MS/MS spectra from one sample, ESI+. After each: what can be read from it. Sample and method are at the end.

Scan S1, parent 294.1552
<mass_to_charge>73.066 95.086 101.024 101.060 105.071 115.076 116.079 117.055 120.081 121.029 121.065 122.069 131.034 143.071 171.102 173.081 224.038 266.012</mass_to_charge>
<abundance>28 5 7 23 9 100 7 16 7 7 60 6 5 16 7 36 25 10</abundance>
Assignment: Fragments with one fitting formula: 117.055 C5H9O3+, 101.060 C5H9O2+, 101.024 C4H5O3+, 73.066 C4H9O+. Ranked ion formulas (unconfirmed): C12H24NO7+ (78% of fragment height). If right, neutral C12H20O7, [M+NH4]+. Retention 393 s.

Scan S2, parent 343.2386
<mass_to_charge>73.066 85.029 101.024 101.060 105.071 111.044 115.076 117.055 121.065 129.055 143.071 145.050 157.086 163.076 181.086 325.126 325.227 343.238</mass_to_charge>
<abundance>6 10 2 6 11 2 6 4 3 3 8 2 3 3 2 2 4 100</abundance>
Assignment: Fragments with one fitting formula: 117.055 C5H9O3+, 105.071 C8H9+, 101.060 C5H9O2+, 85.029 C4H5O2+, 73.066 C4H9O+. Retention 393 s.

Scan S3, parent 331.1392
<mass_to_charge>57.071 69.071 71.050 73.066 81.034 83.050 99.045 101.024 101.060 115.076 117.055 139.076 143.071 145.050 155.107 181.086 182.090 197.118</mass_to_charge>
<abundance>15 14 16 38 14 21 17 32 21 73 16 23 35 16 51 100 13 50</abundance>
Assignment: Precursor loses C6H8O6 to 155.107. Fragments with one fitting formula: 115.076 C6H11O2+, 101.060 C5H9O2+, 101.024 C4H5O3+, 83.050 C5H7O+, 73.066 C4H9O+. Ranked ion formulas (unconfirmed): C15H23O8+ (93% of fragment height); C16H19N4O4+ (93% of fragment height). If right, neutral C15H22O8, [M+H]+. Retention 393 s.

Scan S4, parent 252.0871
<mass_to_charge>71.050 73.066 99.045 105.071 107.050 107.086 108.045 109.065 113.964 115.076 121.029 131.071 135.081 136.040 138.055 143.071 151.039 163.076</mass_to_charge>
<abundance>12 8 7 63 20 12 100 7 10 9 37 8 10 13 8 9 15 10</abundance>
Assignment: Fragments with one fitting formula: 108.045 C6H6NO+, 107.086 C8H11+, 107.050 C7H7O+, 105.071 C8H9+, 71.050 C4H7O+. Ranked ion formulas (unconfirmed): C12H14NO5+ (93% of fragment height). If right, neutral C12H13NO5, [M+H]+. Retention 394 s.

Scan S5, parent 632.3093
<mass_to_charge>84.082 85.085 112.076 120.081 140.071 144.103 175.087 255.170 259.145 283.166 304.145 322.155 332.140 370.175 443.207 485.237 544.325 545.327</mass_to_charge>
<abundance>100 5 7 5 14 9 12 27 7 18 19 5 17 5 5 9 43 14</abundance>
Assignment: Fragments with one fitting formula: 144.103 C7H14NO2+, 120.081 C8H10N+, 112.076 C6H10NO+, 84.082 C5H10N+. Retention 394 s.

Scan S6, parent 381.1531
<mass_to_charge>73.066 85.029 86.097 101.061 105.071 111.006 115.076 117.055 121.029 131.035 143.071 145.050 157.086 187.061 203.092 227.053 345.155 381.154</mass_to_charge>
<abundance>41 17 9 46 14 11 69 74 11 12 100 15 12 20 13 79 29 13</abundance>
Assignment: Fragments with one fitting formula: 117.055 C5H9O3+, 105.071 C8H9+, 101.061 C5H9O2+, 85.029 C4H5O2+, 73.066 C4H9O+. Retention 394 s.

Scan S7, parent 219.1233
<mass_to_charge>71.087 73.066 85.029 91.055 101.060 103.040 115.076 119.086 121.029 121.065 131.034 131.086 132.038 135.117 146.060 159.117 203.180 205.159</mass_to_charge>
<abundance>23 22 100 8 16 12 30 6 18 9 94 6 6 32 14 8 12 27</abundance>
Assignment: Precursor loses C6H10O4 to 73.066. Ion formula probably C10H19O5+. (p = 0.69). Retention 394 s.

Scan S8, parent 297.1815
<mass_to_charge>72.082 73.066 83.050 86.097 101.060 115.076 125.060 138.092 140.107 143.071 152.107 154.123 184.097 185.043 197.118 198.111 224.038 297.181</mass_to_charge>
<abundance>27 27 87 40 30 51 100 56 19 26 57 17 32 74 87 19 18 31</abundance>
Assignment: Ion formula probably C15H25N2O4+. (p = 0.65). Retention 395 s.

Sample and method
Source: Fusarium fujikuroi
Mass spectrometer: Q Exactive
Medium: high-nitrogen ICI medium (60 mM NH4NO3)
Material: culture extract
Treatment: unconditioned medium control
Study: Fusarium
